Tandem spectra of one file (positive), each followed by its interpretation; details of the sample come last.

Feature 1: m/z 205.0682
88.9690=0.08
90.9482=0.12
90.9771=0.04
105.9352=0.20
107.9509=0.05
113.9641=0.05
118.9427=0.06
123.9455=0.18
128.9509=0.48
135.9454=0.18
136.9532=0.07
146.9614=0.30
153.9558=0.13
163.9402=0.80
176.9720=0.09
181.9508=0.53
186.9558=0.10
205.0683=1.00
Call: Reads as inorganic or metal-containing ion. Confidence 0.80. Observed at 0.6 min.

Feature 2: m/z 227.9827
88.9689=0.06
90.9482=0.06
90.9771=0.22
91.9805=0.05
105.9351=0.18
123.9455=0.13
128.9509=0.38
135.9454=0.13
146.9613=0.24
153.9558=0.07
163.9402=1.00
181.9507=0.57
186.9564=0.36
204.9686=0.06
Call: Reads as inorganic or metal-containing ion. Confidence 0.80. Observed at 2.4 min.

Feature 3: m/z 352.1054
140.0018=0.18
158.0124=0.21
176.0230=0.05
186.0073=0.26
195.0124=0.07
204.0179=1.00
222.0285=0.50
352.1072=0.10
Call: Reads as metal adduct ion. Confidence 0.59. Observed at 3.6 min.

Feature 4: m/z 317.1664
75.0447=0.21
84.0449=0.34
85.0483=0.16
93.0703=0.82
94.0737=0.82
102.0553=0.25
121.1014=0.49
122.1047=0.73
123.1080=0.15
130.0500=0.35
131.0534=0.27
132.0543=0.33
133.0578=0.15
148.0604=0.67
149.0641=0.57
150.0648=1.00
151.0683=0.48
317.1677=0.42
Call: Unassigned. Observed at 3.7 min.

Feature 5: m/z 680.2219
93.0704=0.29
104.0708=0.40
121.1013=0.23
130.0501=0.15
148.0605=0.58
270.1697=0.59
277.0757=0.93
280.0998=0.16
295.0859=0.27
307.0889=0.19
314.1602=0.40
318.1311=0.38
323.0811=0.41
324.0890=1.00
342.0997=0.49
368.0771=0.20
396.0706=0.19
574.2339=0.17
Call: No annotation. Observed at 3.7 min.

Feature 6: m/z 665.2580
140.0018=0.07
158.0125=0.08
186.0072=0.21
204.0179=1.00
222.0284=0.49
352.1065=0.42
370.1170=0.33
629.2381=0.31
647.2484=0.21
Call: Neutral losses: H2O to 647.2484, 2 H2O to 629.2381. Observed at 3.7 min.

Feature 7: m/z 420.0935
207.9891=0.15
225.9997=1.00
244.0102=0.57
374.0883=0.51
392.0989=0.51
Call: Neutral losses: CO to 392.0989, CH2O2 to 374.0883. Ranked ion formulas (unconfirmed): C20H22NO5S2+ (84% of fragment height). Observed at 3.7 min.

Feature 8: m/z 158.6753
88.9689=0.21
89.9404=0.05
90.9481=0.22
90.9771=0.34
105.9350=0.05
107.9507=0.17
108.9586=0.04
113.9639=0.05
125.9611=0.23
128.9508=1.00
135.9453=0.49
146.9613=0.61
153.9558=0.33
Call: Reads as inorganic or metal-containing ion. Confidence 0.80. Observed at 3.8 min.

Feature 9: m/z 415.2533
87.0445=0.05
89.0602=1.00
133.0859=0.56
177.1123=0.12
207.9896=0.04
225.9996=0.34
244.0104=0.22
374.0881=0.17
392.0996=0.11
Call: [M+H]+ of C18H38O10, probably Nonaethylene glycol, OCCOCCOCCOCCOCCOCCOCCOCCOCCO. A better scan would help confirm this. Confidence 0.75. Observed at 3.8 min.
Candidates for C18H38O10 [M+H]+, with the chance of each: 0.75 Nonaethylene glycol, OCCOCCOCCOCCOCCOCCOCCOCCOCCO; 0.25 none of these
Peak formulas, by exact mass: 177.1123 C8H17O4+ (*CCOCCOCCOCCO); 133.0859 C6H13O3+ (*CCOCCOCCO); 89.0602 C4H9O2+ (*CCOCCO); 87.0445 C4H7O2+

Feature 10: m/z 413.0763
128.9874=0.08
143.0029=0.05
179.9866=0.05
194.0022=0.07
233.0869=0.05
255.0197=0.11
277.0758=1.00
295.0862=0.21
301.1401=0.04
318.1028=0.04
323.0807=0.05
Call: Ranked ion formulas (unconfirmed): C15H17N4O8S+ (88% of fragment height). Observed at 3.9 min.

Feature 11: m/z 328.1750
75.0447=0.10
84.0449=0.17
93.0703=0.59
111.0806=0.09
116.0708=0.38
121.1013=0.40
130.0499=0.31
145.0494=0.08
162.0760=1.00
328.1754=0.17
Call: Likely formula C16H25NO6 ([M+H]+, ion C16H26NO6+). Confidence 0.81. Observed at 4.2 min.
Candidates for C16H25NO6 [M+H]+, with the chance of each: 0.19 COC(=O)CCC(NCC=C(C)CCC=C(C)C(=O)O)C(=O)O (in silico); 0.81 none of these
Peak formulas, by exact mass: 328.1754 precursor; 162.0760 C6H12NO4+ (loss of C10H14O2); 145.0494 C6H9O4+ (loss of C10H17NO2); 130.0499 C5H8NO3+ (loss of C11H18O3); 121.1013 C9H13+; 116.0708 C5H10NO2+; 111.0806 C7H11O+; 93.0703 C7H9+; 84.0449 C4H6NO+; 75.0447 C3H7O2+

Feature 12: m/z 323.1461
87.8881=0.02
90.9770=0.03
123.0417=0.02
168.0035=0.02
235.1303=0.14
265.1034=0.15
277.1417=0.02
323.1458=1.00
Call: Likely formula C15H24O6 ([M+Na]+, ion C15H24NaO6+). Observed at 4.3 min.

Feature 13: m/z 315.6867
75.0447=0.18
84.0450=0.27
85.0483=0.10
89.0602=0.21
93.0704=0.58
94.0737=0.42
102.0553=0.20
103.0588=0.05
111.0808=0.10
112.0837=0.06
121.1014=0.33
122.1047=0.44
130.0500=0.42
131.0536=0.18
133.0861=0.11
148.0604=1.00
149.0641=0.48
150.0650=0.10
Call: Unassigned. Observed at 4.5 min.

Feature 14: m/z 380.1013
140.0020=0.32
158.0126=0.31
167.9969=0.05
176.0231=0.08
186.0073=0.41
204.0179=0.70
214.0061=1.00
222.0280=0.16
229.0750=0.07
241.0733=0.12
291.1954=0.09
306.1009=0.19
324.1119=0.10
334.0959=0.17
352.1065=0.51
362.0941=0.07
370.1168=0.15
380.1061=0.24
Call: Reads as metal adduct ion. Confidence 0.65. Observed at 5.5 min.

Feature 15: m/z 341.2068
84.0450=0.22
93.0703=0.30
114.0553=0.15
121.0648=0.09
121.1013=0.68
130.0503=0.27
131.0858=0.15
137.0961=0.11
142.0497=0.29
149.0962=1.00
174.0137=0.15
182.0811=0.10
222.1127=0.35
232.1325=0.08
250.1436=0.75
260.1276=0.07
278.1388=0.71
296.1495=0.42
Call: Likely formula C17H25NO5 ([M+NH4]+, ion C17H29N2O5+). Likely class: Carboxylic acids and derivatives. Confidence 0.73. Observed at 5.5 min.
Peak formulas, by exact mass: 296.1495 C15H22NO5+ (loss of C2H7N); 278.1388 C15H20NO4+ (loss of C2H9NO); 250.1436 C14H20NO3+ (loss of C3H9NO2); 222.1127 C12H16NO3+ (loss of C5H13NO2); 182.0811 C9H12NO3+ (loss of C8H17NO2); 149.0962 C10H13O+ (loss of C7H16N2O4); 142.0497 C6H8NO3+ (loss of C11H21NO2); 137.0961 C9H13O+; 131.0858 C10H11+; 130.0503 C5H8NO3+; 121.1013 C9H13+; 121.0648 C8H9O+; 114.0553 C5H8NO2+; 93.0703 C7H9+; 84.0450 C4H6NO+

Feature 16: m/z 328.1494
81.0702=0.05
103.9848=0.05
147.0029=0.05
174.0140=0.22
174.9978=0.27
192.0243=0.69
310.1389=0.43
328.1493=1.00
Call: Neutral losses: H2O to 310.1389. Observed at 5.6 min.

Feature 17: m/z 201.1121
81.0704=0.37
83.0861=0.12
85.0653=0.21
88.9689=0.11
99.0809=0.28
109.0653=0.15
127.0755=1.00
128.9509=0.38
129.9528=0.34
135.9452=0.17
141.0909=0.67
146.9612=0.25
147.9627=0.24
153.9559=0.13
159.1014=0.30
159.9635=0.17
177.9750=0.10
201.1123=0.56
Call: Ion formula probably C10H17O4+. Another ion of the same compound would help confirm this. Confidence 0.83. Observed at 6.9 min.
Peak formulas, by exact mass: 201.1123 precursor; 159.1014 C8H15O3+ (loss of C2H2O); 141.0909 C8H13O2+ (loss of C2H4O2); 127.0755 C7H11O2+ (loss of C3H6O2); 109.0653 C7H9O+ (loss of C3H8O3); 99.0809 C6H11O+ (loss of C4H6O3); 85.0653 C5H9O+ (loss of C5H8O3); 83.0861 C6H11+ (loss of C4H6O4); 81.0704 C6H9+ (loss of C4H8O4)

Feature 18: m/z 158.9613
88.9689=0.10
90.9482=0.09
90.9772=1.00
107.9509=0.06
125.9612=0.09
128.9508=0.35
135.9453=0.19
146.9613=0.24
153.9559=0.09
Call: Reads as inorganic or metal-containing ion. Confidence 0.80. Observed at 9.1 min.

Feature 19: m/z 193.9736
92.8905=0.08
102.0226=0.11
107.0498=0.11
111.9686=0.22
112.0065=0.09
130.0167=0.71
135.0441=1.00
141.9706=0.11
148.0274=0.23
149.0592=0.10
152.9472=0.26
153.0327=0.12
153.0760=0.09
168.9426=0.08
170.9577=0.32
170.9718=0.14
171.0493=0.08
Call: Unknown. Observed at 9.6 min.

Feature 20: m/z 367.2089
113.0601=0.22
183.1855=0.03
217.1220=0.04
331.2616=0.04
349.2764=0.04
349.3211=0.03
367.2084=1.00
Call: No annotation. Observed at 10.5 min.

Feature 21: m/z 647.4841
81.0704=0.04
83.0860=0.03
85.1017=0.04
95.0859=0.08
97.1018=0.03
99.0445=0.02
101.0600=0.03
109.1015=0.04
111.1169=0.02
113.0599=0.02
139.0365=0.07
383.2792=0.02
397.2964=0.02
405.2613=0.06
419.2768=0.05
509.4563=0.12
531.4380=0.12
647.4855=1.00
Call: Ion formula probably C37H68NaO7+. Observed at 10.9 min.
Peak formulas, by exact mass: 647.4855 precursor; 419.2768 C23H40NaO5+; 405.2613 C22H38NaO5+; 397.2964 C23H41O5+; 383.2792 C22H39O5+; 139.0365 C5H8NaO3+; 113.0599 C6H9O2+; 111.1169 C8H15+; 109.1015 C8H13+; 101.0600 C5H9O2+; 99.0445 C5H7O2+; 97.1018 C7H13+; 95.0859 C7H11+; 85.1017 C6H13+; 83.0860 C6H11+; 81.0704 C6H9+

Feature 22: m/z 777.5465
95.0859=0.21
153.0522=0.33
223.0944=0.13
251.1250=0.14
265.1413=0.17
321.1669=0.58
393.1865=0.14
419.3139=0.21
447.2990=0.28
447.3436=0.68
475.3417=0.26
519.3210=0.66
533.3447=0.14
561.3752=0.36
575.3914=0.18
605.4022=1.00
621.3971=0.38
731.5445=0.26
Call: Ion formula probably C43H78NaO10+. Observed at 11.0 min.

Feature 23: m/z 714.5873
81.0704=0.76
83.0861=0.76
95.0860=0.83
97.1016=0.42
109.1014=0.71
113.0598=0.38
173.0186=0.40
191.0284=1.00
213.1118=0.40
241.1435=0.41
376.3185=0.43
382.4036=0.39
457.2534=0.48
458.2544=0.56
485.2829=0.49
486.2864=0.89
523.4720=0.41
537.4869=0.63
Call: Ion formula probably C41H80NO8+. Observed at 11.0 min.

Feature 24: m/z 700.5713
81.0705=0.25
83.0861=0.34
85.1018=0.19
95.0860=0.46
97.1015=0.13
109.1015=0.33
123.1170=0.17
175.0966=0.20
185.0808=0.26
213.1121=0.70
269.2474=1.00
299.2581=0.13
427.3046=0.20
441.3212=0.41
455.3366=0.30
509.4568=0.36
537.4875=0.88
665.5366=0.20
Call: Ion formula probably C40H78NO8+. Observed at 11.1 min.
Peak formulas, by exact mass: 665.5366 C40H73O7+ (loss of H2O + NH3); 537.4875 C34H65O4+ (loss of C6H13NO4); 509.4568 C32H61O4+ (loss of C8H17NO4); 455.3366 C26H47O6+; 441.3212 C25H45O6+; 299.2581 C18H35O3+; 269.2474 C17H33O2+; 213.1121 C11H17O4+; 185.0808 C9H13O4+; 175.0966 C8H15O4+; 123.1170 C9H15+; 109.1015 C8H13+; 97.1015 C7H13+; 95.0860 C7H11+; 85.1018 C6H13+; 83.0861 C6H11+; 81.0705 C6H9+

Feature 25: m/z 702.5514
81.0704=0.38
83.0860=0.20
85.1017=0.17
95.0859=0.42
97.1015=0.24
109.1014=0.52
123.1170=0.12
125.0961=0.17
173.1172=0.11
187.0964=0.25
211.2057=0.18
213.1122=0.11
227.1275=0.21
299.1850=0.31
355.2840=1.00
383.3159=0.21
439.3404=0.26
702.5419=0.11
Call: Likely formula C39H72O9 ([M+NH4]+, ion C39H76NO9+). Confidence 0.71. Observed at 11.1 min.
Peak formulas, by exact mass: 383.3159 C23H43O4+; 227.1275 C12H19O4+; 213.1122 C11H17O4+; 211.2057 C14H27O+; 187.0964 C9H15O4+; 173.1172 C9H17O3+; 125.0961 C8H13O+; 123.1170 C9H15+; 109.1014 C8H13+; 97.1015 C7H13+; 95.0859 C7H11+; 85.1017 C6H13+; 83.0860 C6H11+; 81.0704 C6H9+

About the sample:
Acquired on: Q Exactive
Study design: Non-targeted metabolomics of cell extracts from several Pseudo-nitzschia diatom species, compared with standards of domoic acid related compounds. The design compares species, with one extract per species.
Material: standard 7-carboxy-L-NGG
Run type: standard
Method: Q Exactive, positive mode, top5 DDA
Dataset: Pseudonitzschia Cell Extracts 191228
Keywords: Pseudo-Nitzschia, Metabolomics, GNPS
